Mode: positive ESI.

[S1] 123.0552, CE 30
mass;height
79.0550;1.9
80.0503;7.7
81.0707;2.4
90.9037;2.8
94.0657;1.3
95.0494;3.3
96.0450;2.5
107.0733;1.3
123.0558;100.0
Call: [M+H]+ of C6H6N2O; probably Nicotinamide, NC(=O)c1cccnc1 or a near isomer. RT 373 s.

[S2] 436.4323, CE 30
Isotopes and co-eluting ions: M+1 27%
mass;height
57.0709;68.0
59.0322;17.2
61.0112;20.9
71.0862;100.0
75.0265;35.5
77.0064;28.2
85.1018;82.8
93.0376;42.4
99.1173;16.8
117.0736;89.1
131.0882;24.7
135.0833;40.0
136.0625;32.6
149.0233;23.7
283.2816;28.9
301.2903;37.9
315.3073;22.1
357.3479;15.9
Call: Low-mass fragments fit 136.0625 C5H6N5+, 99.1173 C7H15+, 85.1018 C6H13+, 71.0862 C5H11+. Often a marker: 136.0625 (protonated adenine); isomers are possible. RT 366 s.

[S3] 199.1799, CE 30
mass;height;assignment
58.0660;8.0;C3H8N+
69.0707;11.5;C5H9+
72.0452;9.2;C3H6NO+
74.0971;100.0;C4H12N+
81.0707;6.9;C6H9+
83.0862;6.8;C6H11+
97.0654;6.4;C6H9O+
100.0759;34.3;C5H10NO+
106.9641;13.1;
107.0859;8.9;C8H11+
111.1177;8.4;C8H15+
134.9583;6.7;
139.0755;8.6;
152.9701;9.0;
180.1749;6.4;
181.0867;9.8;
182.1897;8.6;
199.1808;60.6;precursor
Call: Best ion formula, uncertain: C11H23N2O+. Estimated probability 0.60. RT 372 s.
Candidates for C11H22N2O [M+H]+, with the chance of each: 3-cyclohexyl-1,1-diethylurea, CCN(CC)C(=O)NC1CCCCC1 (21%); none of these (79%)

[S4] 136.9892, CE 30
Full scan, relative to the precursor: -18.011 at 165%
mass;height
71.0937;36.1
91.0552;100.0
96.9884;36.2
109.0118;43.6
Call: Reads as iron adduct ion (FeC2H9O3+). This scan alone may not settle the call. Estimated probability 0.95. RT 367 s.

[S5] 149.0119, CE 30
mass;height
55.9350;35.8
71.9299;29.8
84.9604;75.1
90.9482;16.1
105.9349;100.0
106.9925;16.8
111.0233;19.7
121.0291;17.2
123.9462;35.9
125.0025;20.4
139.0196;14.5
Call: Reads as inorganic or metal-containing ion. Estimated probability 0.80. RT 371 s.

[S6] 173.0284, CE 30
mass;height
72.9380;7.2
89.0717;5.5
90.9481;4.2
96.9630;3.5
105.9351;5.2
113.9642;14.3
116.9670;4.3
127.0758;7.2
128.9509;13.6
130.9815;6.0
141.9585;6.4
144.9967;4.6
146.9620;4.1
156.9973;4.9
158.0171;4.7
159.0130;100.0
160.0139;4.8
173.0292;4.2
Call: Reads as inorganic or metal-containing ion. Estimated probability 0.80. RT 365 s.

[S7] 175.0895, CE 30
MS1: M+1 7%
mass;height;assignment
86.0069;1.9;
88.0222;100.0;C3H6NS+
95.0169;1.7;
98.9841;2.3;
113.9641;1.6;
114.9560;10.8;
115.9643;5.8;
116.9717;5.3;
117.9801;9.3;
130.0327;85.4;C5H8NOS+
131.0358;2.2;
132.0802;1.6;
132.9671;3.7;
143.9594;2.5;
160.0140;3.0;
161.0091;7.8;
161.9687;2.6;
175.0896;13.2;precursor
Call: Likely formula C7H14N2OS ([M+H]+, ion C7H15N2OS+). Estimated probability 0.89. RT 367 s.
Candidates for C7H14N2OS [M+H]+, with the chance of each: N,N-dimethylmorpholine-4-carbothioamide, CN(C)C(=S)N1CCOCC1 (37%); none of these (63%)

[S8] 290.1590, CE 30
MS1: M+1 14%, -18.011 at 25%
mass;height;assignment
88.0763;27.1;
98.0967;53.2;
101.0603;23.3;C5H9O2+
111.0444;17.8;C6H7O2+
119.0853;30.8;C9H11+
120.0887;28.9;
127.0759;44.6;C7H11O2+
129.0552;20.5;C6H9O3+
139.1113;23.5;C9H15O+
144.1019;85.4;
167.1069;30.7;C10H15O2+
169.0852;98.3;
209.1174;15.8;C12H17O3+
227.1281;14.6;C12H19O4+
243.1698;100.0;
244.1730;17.1;
253.8838;15.9;
255.1238;22.0;C13H19O5+
Call: Ion formula C13H24NO6+; adduct and structure open. Estimated probability 0.98. RT 369 s.

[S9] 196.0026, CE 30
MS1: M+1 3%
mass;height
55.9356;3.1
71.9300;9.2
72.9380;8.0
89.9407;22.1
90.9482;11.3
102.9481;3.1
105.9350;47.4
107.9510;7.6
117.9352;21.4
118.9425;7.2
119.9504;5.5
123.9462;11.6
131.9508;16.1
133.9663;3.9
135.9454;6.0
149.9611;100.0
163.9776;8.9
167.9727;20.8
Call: Reads as inorganic or metal-containing ion. Estimated probability 0.80. RT 373 s.

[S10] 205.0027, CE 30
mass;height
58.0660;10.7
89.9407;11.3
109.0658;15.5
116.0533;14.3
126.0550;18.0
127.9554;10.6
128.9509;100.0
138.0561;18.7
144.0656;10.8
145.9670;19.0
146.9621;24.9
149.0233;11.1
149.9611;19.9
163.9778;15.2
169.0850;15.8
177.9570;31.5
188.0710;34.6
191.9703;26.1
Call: Reads as iron adduct ion (FeC5H11NO4+). Estimated probability 0.96. RT 368 s.

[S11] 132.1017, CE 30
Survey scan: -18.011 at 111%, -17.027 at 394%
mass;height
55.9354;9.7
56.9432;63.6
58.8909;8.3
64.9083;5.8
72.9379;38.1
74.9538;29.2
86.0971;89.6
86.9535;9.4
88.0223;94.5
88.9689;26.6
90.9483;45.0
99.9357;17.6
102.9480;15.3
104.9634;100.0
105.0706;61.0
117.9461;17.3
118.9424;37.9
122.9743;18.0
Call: Ion formula C6H14NO2+; adduct and structure open. Much of the strong signal is not assigned to this ion. RT 366 s.

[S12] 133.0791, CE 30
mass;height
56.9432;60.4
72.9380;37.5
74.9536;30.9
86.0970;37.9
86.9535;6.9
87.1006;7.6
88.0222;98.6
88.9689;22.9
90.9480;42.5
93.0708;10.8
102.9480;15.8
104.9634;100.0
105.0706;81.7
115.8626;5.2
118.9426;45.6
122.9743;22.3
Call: Best ion formula, uncertain: C5H13N2S+. Much of the strong signal is not assigned to this ion. RT 367 s.

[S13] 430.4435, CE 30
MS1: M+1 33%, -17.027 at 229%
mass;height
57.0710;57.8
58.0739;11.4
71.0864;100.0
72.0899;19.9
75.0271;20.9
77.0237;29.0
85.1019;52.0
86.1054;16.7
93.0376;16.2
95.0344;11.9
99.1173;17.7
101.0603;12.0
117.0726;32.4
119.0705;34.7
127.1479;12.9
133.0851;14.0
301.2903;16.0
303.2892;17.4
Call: Low-mass fragments fit 119.0705 C5H11O3+, 101.0603 C5H9O2+, 99.1173 C7H15+, 85.1019 C6H13+, 77.0237 C2H5O3+. RT 365 s.

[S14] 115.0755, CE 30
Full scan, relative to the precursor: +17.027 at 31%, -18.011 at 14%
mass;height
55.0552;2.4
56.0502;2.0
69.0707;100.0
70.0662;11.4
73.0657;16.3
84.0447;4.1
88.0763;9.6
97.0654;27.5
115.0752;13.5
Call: Losses from the precursor: H2O to 97.0654, C2H2O to 73.0657, CH2O2 to 69.0707. Low-mass fragments fit 97.0654 C6H9O+. RT 372 s.

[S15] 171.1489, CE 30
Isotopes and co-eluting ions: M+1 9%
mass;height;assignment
55.0552;1.1;
69.0707;0.9;
71.0499;0.6;
72.0452;16.8;C3H6NO+
83.0862;5.1;C6H11+
89.0716;42.5;C3H9N2O+
92.0497;1.4;
93.0580;1.1;
97.0654;0.8;
107.0859;0.6;
111.0443;2.9;
112.9668;0.6;
125.0597;1.4;
135.0444;1.6;
153.0544;1.2;
157.0179;4.9;
158.0171;2.6;
171.1494;100.0;precursor
Call: [M+H]+ of C9H18N2O; best candidate, uncertain: 3-Cyclohexyl-1,1-dimethylurea, CN(C)C(=O)NC1CCCCC1. Estimated probability 0.65. RT 365 s.
Candidates for C9H18N2O [M+H]+, with the chance of each: 3-Cyclohexyl-1,1-dimethylurea, CN(C)C(=O)NC1CCCCC1 (65%); none of these (35%)

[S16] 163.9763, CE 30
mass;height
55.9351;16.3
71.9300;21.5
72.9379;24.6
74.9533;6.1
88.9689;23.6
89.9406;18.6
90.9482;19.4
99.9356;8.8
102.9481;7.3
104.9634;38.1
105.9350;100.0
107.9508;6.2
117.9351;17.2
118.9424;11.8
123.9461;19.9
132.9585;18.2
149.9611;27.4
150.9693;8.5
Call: Reads as inorganic or metal-containing ion. Estimated probability 0.80. RT 367 s.

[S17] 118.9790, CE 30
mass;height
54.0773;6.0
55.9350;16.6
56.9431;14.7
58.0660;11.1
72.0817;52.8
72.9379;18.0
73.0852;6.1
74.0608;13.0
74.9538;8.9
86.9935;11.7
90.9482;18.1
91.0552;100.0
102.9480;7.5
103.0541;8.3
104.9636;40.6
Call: Reads as inorganic or metal-containing ion. This scan alone may not settle the call. Estimated probability 0.78. RT 369 s.

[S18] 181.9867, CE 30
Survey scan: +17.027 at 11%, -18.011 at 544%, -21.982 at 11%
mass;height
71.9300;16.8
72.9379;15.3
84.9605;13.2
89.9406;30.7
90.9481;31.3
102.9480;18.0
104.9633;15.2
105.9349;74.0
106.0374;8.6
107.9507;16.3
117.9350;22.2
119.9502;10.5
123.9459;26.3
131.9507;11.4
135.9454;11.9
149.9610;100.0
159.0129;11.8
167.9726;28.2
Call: Reads as inorganic or metal-containing ion. Estimated probability 0.80. RT 365 s.

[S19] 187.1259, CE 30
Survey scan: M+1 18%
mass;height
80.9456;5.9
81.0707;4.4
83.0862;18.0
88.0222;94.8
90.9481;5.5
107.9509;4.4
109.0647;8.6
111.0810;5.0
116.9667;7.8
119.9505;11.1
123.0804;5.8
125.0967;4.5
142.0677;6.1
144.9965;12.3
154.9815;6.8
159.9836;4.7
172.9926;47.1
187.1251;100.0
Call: Low-mass fragments fit 83.0862 C6H11+. RT 371 s.

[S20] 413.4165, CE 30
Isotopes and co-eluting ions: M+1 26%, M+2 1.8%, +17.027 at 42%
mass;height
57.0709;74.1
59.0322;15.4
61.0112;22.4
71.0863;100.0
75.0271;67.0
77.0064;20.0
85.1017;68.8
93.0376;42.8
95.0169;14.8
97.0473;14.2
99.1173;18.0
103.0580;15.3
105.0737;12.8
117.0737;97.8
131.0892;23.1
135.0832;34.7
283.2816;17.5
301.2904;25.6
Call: Low-mass fragments fit 99.1173 C7H15+, 85.1017 C6H13+. RT 366 s.

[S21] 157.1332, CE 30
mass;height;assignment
61.0406;5.0;
69.0707;8.5;C5H9+
72.0452;6.0;C3H6NO+
73.0402;75.3;C2H5N2O+
81.0707;6.1;C6H9+
84.9605;35.5;
92.9007;7.2;
93.0708;6.8;C7H9+
95.0863;8.4;C7H11+
97.0655;19.5;C6H9O+
111.0812;14.1;C7H11O+
121.1011;4.6;
124.9270;7.7;
125.0595;4.3;
125.9865;4.1;
139.0756;11.5;
142.9374;7.8;
157.1338;100.0;precursor
Call: Likely formula C8H16N2O ([M+H]+, ion C8H17N2O+). Estimated probability 0.79. RT 368 s.

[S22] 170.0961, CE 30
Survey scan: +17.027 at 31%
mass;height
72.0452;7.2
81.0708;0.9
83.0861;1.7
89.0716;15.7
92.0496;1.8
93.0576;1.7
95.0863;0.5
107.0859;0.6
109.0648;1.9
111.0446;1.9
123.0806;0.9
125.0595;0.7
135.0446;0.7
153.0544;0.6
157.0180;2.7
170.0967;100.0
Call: Ion formula C12H12N+; adduct and structure open. RT 364 s.

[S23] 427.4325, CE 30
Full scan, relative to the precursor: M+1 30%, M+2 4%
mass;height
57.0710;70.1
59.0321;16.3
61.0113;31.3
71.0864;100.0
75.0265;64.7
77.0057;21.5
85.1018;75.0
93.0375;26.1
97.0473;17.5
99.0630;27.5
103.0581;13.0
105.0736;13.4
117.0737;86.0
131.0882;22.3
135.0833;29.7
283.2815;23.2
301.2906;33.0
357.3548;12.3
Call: Low-mass fragments fit 85.1018 C6H13+. RT 368 s.

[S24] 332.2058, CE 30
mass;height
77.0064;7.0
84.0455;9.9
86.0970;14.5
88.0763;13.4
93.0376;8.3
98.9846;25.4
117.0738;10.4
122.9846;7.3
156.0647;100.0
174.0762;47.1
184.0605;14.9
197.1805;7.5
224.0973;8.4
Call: Low-mass fragments fit 88.0763 C4H10NO+, 86.0970 C5H12N+. RT 368 s.

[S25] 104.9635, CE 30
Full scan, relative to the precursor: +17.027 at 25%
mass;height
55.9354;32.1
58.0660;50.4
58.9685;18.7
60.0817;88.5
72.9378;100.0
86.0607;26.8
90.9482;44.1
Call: Reads as iron adduct ion (FeCH5O2+). Estimated probability 0.97. RT 371 s.

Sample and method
Species: Homo sapiens
Instrument: Agilent 6545 QTOF
Preparation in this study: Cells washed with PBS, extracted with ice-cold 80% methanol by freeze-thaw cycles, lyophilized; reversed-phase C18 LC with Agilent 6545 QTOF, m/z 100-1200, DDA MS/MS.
Run details: material: breast cancer cells; strain: MDA-MB-231; genotype: control (empty vector); extract: 80% methanol; chromatography: Reversed phase; Agilent InfityLab Poroshell 120 SB-C18 (100 x 2.1mm, 2.7um)
Data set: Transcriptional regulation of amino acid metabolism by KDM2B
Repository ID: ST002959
